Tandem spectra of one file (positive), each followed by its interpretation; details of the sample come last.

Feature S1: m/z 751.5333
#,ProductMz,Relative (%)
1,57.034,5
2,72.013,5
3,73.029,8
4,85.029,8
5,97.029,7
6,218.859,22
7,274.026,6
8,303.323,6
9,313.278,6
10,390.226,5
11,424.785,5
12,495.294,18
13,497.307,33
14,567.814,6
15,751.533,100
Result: Low-mass fragments fit 97.029 C5H5O2+, 85.029 C4H5O2+, 73.029 C3H5O2+, 57.034 C3H5O+. RT 11.3 min.

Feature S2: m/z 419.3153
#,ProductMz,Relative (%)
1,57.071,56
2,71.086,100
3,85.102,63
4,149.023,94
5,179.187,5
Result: Candidate ion formulas, none certain: C26H43O4+ (score 0.89, explains 94%). Top candidate: [M+H]+ of C26H42O4. If C26H43O4+: main product ions: 149.023 C8H5O3+, 85.102 C6H13+, 71.086 C5H11+, 57.071 C4H9+. RT 11.3 min.

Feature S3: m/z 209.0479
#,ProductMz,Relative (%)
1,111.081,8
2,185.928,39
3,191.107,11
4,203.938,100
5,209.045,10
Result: Reads as inorganic or metal-containing ion. This scan alone may not settle the call. RT 11.3 min.

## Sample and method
Mass spectrometer: Q Exactive HF
Method: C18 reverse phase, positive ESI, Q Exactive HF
Run type: blank
Data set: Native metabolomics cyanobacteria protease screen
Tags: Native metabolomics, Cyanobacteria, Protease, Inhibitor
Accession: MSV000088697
